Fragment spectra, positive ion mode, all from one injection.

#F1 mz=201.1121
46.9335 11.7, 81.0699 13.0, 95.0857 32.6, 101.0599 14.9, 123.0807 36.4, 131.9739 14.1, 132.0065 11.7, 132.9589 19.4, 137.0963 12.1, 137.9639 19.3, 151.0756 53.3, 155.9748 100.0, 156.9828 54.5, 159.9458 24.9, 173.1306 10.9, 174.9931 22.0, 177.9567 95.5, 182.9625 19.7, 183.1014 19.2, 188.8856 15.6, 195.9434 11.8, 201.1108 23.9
Best ion formula, uncertain: C10H17O4+. The call may need more than this one scan. tR 12 s.

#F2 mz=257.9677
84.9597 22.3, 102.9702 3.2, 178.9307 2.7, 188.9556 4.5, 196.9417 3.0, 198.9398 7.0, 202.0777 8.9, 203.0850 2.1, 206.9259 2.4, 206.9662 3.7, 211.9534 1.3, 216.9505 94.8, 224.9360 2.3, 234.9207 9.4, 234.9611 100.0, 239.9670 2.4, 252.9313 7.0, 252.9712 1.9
Reads as inorganic or metal-containing ion. tR 27 s.

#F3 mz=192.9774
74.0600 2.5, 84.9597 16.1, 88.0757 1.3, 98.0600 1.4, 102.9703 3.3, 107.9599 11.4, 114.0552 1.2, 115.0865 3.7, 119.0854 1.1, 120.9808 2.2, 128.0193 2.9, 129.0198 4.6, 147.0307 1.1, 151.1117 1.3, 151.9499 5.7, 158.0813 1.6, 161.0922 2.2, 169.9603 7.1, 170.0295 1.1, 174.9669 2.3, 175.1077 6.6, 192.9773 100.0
Likely calcium adduct ion: CaC3H4N3O3Na+. tR 28 s.

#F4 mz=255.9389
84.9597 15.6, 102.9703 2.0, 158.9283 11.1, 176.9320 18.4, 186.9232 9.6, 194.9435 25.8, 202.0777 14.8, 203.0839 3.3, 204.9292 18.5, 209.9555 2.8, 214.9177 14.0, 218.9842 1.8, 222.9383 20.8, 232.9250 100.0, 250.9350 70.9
Reads as inorganic or metal-containing ion. tR 29 s.

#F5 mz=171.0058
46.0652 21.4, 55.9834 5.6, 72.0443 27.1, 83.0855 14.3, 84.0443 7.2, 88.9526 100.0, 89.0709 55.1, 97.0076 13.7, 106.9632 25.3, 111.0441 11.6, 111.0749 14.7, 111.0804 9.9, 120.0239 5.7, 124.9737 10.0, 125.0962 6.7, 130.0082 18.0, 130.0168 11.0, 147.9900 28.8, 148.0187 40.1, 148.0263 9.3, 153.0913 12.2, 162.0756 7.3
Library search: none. No confident formula. tR 30 s.

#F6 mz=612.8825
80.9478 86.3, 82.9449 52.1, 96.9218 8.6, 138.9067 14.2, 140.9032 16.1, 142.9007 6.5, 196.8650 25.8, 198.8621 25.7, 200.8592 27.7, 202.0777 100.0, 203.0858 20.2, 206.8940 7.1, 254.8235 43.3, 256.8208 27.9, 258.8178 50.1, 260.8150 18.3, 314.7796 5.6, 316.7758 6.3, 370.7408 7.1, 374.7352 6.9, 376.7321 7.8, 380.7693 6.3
Reads as inorganic or metal-containing ion. tR 33 s.

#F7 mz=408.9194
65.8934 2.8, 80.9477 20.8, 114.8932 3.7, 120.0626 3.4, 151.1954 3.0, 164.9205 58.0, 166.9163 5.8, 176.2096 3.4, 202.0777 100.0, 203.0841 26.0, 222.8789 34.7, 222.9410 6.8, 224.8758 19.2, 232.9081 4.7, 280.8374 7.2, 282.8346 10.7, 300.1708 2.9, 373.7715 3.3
Reads as inorganic or metal-containing ion. tR 33 s.

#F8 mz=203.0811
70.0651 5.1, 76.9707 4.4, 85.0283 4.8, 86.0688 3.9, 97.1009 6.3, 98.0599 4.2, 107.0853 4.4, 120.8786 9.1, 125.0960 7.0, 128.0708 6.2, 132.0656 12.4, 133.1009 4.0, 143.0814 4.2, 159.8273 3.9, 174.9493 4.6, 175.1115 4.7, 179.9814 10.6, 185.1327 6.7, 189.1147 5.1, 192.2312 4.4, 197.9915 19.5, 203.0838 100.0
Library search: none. No confident formula. Small ions: 128.0708 C6H10NO2+, 125.0960 C8H13O+, 107.0853 C8H11+, 97.1009 C7H13+, 70.0651 C4H8N+. Commonly read as 70.0651 (proline immonium), though other structures fit. tR 35 s.

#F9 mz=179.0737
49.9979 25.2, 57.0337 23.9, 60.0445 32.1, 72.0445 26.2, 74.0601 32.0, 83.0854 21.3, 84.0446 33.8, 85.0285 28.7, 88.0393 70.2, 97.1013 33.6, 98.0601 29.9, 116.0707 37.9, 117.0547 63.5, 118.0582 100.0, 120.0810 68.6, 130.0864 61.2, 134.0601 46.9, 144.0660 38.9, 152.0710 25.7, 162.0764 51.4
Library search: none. No confident formula. Small ions: 117.0547 C5H9O3+, 116.0707 C5H10NO2+, 97.1013 C7H13+, 83.0854 C6H11+, 57.0337 C3H5O+. tR 36 s.

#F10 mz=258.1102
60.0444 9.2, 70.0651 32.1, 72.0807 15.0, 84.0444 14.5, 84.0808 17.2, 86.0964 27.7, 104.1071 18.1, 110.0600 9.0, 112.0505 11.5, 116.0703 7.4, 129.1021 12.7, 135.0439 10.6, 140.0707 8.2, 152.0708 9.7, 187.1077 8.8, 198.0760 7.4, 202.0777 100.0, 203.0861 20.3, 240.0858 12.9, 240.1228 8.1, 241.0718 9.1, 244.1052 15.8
Best ion formula, uncertain: C8H21NO6P+. The call may need more than this one scan. tR 37 s.

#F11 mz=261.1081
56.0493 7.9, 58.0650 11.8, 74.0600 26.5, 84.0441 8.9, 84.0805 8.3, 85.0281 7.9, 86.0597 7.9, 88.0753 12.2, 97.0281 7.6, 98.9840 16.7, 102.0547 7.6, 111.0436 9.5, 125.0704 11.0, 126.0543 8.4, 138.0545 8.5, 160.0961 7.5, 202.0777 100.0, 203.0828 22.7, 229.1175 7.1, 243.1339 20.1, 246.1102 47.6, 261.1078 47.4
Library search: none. No confident formula. Small ions: 138.0545 C7H8NO2+, 111.0436 C6H7O2+, 102.0547 C4H8NO2+, 97.0281 C5H5O2+, 88.0753 C4H10NO+, 86.0597 C4H8NO+, 85.0281 C4H5O2+, 84.0805 C5H10N+, 84.0441 C4H6NO+, 74.0600 C3H8NO+, 58.0650 C3H8N+, 56.0493 C3H6N+. tR 37 s.

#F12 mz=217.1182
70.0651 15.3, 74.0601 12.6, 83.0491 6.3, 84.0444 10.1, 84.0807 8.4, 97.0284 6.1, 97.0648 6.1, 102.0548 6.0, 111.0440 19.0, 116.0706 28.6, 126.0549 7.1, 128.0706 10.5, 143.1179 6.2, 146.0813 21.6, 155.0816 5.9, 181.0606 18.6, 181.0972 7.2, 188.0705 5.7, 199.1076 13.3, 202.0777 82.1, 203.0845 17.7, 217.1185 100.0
C9H17N2O4+; most likely C9H16N2O4 as [M+H]+. No structure assigned. tR 37 s.
Peaks: 70.0651: C4H8N+ (loss of C5H9NO4) | 74.0601: C3H8NO+ (loss of C6H9NO3) | 83.0491: C5H7O+ (loss of C4H10N2O3) | 84.0444: C4H6NO+ (loss of C5H11NO3) | 84.0807: C5H10N+ (loss of C4H7NO4) | 97.0284: C5H5O2+ (loss of C4H12N2O2) | 97.0648: C6H9O+ (loss of C3H8N2O3) | 102.0548: C4H8NO2+ (loss of C5H9NO2) | 111.0440: C6H7O2+ (loss of C3H10N2O2) | 116.0706: C5H10NO2+ (loss of C4H7NO2) | 126.0549: C6H8NO2+ (loss of C3H9NO2) | 128.0706: C6H10NO2+ (loss of C3H7NO2) | 143.1179: C7H15N2O+ (loss of C2H2O3) | 146.0813: C6H12NO3+ (loss of C3H5NO) | 155.0816: C7H11N2O2+ (loss of C2H6O2) | 181.0972: C9H13N2O2+ (loss of 2 H2O) | 199.1076: C9H15N2O3+ (loss of H2O) | 217.1185: C9H17N2O4+ precursor

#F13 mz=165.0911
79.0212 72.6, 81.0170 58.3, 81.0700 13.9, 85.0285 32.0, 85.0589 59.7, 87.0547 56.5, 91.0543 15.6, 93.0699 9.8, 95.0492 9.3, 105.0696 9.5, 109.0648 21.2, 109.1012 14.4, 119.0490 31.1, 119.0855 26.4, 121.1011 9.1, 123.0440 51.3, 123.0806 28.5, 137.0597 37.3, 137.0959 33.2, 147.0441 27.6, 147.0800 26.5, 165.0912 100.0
Ion formula C10H13O2+; adduct and structure open. tR 37 s.
Possible structures for C10H12O2 [M+H]+ (probability): Duroquinone, CC1=C(C)C(=O)C(C)=C(C)C1=O: 31% | CC1COCC2C(C=O)=CC=C12: 6% | 3,7,7-trimethylcyclohepta-3,5-diene-1,2-dione, CC1=CC=CC(C)(C)C(=O)C1=O: 4% | something else: 59%
Peaks: 81.0700: C6H9+ (loss of C4H4O2) | 85.0285: C4H5O2+ (loss of C6H8) | 91.0543: C7H7+ (loss of C3H6O2) | 93.0699: C7H9+ (loss of C3H4O2) | 95.0492: C6H7O+ (loss of C4H6O) | 105.0696: C8H9+ (loss of C2H4O2) | 109.0648: C7H9O+ (loss of C3H4O) | 109.1012: C8H13+ (loss of C2O2) | 119.0490: C8H7O+ (loss of C2H6O) | 119.0855: C9H11+ (loss of CH2O2) | 121.1011: C9H13+ (loss of CO2) | 123.0440: C7H7O2+ (loss of C3H6) | 123.0806: C8H11O+ (loss of C2H2O) | 137.0597: C8H9O2+ (loss of C2H4) | 137.0959: C9H13O+ (loss of CO) | 147.0800: C10H11O+ (loss of H2O) | 165.0912: C10H13O2+ precursor

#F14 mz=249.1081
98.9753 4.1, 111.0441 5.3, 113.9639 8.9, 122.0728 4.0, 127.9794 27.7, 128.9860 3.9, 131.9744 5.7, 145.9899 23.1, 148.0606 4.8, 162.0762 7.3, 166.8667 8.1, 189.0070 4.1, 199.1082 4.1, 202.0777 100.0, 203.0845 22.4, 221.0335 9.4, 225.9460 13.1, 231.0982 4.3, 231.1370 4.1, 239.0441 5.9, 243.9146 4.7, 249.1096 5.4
Best ion formula, uncertain: C9H17N2O6+. Another ion of the same compound would help confirm this. Some main peaks are unassigned, so the spectrum may be mixed. tR 38 s.

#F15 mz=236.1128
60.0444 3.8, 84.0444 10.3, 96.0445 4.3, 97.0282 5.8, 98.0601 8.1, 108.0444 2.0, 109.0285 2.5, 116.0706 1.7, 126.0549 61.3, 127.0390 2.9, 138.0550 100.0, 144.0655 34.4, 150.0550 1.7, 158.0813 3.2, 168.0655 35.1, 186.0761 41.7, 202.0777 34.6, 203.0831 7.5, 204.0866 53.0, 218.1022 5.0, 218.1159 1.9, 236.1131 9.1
Likely Methyl 2-acetamido-2-deoxy-glucopyranoside, COC1OC(CO)C(O)C(O)C1NC(C)=O or a close isomer (C9H17NO6, [M+H]+). tR 40 s.
Peaks: 84.0444: C4H6NO+ (loss of C5H12O5) | 96.0445: C5H6NO+ (loss of C4H12O5) | 97.0282: C5H5O2+ (loss of C4H13NO4) | 98.0601: C5H8NO+ (loss of C4H10O5) | 126.0549: C6H8NO2+ (loss of C3H10O4) | 138.0550: C7H8NO2+ (loss of C2H10O4) | 144.0655: C6H10NO3+ (loss of C3H8O3) | 168.0655: C8H10NO3+ (loss of CH8O3) | 186.0761: C8H12NO4+ (loss of CH6O2) | 204.0866: C8H14NO5+ (loss of CH4O) | 218.1022: C9H16NO5+ (loss of H2O) | 236.1131: C9H18NO6+ precursor

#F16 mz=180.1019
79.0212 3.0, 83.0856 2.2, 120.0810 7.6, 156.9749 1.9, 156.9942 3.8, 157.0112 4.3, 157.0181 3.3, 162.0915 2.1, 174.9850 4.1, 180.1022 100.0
C10H14NO2+; most likely C10H13NO2 as [M+H]+. No structure assigned. tR 41 s.

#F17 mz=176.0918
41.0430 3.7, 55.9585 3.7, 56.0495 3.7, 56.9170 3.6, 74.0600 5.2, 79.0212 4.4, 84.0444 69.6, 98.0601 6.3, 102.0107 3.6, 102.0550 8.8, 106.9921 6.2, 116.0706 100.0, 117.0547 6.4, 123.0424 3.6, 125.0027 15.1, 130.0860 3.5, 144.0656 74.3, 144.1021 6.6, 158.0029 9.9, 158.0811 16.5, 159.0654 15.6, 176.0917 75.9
Tentatively dimethyl 2-aminopentanedioate, COC(=O)CCC(N)C(=O)OC (C7H13NO4, [M+H]+). tR 41 s.
Possible structures for C7H13NO4 [M+H]+ (probability): dimethyl 2-aminopentanedioate, COC(=O)CCC(N)C(=O)OC: 68% | something else: 32%
Peaks: 74.0600: C3H8NO+ (loss of C4H6O3) | 84.0444: C4H6NO+ (loss of C3H8O3) | 98.0601: C5H8NO+ (loss of C2H6O3) | 102.0550: C4H8NO2+ (loss of C3H6O2) | 116.0706: C5H10NO2+ (loss of C2H4O2) | 117.0547: C5H9O3+ (loss of C2H5NO) | 144.0656: C6H10NO3+ (loss of CH4O) | 158.0811: C7H12NO3+ (loss of H2O) | 159.0654: C7H11O4+ (loss of NH3) | 176.0917: C7H14NO4+ precursor

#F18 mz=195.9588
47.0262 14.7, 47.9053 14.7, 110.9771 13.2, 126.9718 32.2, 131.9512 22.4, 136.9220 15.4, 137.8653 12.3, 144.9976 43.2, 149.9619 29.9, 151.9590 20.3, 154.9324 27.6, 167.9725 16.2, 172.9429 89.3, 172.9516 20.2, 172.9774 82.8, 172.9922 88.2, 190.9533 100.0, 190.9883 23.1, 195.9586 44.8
Reads as inorganic or metal-containing ion. tR 47 s.

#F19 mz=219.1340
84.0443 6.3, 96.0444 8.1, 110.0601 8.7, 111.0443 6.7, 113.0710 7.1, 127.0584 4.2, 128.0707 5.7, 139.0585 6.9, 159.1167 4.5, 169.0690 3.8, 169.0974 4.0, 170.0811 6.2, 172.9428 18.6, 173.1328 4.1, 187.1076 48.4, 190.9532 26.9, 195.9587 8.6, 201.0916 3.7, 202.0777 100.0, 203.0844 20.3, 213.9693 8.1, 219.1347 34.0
Ion formula C9H19N2O4+; adduct and structure open. Another ion of the same compound would help confirm this. Some main peaks are unassigned, so the spectrum may be mixed. tR 59 s.

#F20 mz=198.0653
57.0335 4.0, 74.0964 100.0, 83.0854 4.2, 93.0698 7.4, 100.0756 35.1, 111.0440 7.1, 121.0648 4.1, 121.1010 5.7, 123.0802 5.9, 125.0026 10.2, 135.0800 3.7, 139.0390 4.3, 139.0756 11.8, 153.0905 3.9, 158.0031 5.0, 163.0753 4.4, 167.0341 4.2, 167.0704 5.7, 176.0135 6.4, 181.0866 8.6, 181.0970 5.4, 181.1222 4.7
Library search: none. No confident formula. Small ions: 93.0698 C7H9+. tR 61 s.

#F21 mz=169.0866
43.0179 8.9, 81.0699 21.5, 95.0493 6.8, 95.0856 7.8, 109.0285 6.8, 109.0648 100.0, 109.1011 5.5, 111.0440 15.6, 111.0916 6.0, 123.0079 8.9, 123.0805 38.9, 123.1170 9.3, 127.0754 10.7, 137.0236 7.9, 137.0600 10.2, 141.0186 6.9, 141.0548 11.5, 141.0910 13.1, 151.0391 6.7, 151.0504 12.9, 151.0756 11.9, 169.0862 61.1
C9H13O3+; most likely C9H12O3 as [M+H]+. No structure assigned. tR 63 s.
Possible structures for C9H12O3 [M+H]+ (probability): 3-methyl-2-(3-oxobutyl)-2H-furan-5-one, CC(=O)CCC1OC(=O)C=C1C: 27% | 3,5-dimethyl-5-(2-oxopropyl)furan-2-one, CC(=O)CC1(C)C=C(C)C(=O)O1: 14% | CC(=O)CCC1=C(C)COC1=O (in silico): 5% | something else: 54%
Peaks: 43.0179: C2H3O+ (loss of C7H10O2) | 81.0699: C6H9+ (loss of C3H4O3) | 95.0493: C6H7O+ (loss of C3H6O2) | 95.0856: C7H11+ (loss of C2H2O3) | 109.0285: C6H5O2+ (loss of C3H8O) | 109.0648: C7H9O+ (loss of C2H4O2) | 111.0440: C6H7O2+ (loss of C3H6O) | 123.0805: C8H11O+ (loss of CH2O2) | 127.0754: C7H11O2+ (loss of C2H2O) | 137.0600: C8H9O2+ (loss of CH4O) | 141.0548: C7H9O3+ (loss of C2H4) | 141.0910: C8H13O2+ (loss of CO) | 151.0756: C9H11O2+ (loss of H2O) | 169.0862: C9H13O3+ precursor

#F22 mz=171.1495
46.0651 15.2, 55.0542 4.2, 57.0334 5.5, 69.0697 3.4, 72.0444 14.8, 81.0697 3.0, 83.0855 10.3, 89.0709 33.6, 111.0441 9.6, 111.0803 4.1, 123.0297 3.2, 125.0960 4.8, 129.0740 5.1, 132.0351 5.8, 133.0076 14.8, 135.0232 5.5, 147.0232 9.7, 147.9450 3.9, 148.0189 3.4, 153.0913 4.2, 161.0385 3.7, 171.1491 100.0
Best ion formula, uncertain: C9H19N2O+. tR 64 s.
Peaks: 46.0651: C2H8N+ (loss of C7H11NO) | 55.0542: C4H7+ (loss of C5H12N2O) | 57.0334: C3H5O+ (loss of C6H14N2) | 69.0697: C5H9+ (loss of C4H10N2O) | 72.0444: C3H6NO+ (loss of C6H13N) | 81.0697: C6H9+ (loss of C3H10N2O) | 83.0855: C6H11+ (loss of C3H8N2O) | 89.0709: C3H9N2O+ (loss of C6H10) | 111.0803: C7H11O+ (loss of C2H8N2) | 125.0960: C8H13O+ (loss of CH6N2) | 171.1491: C9H19N2O+ precursor

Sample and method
Listed for the study as a whole: Synechococcus, environmental samples
Instrument: Orbitrap Exploris 480
Preparation in this study: Seawater DOM extracted by PPL SPE, mixed with Synechococcus methanol extract, redissolved in 50% methanol. Hypersil Gold C18 column, water/acetonitrile with 0.1% formic acid gradient, Orbitrap Exploris 480, HESI positive mode, MS2 DDA.
Method: Pos mode, MS2, Orbitrap Exploris 480, C18
Material: marine DOM extract only
Dataset: DOM Interlab Ring Trial LCMS - Lab 26
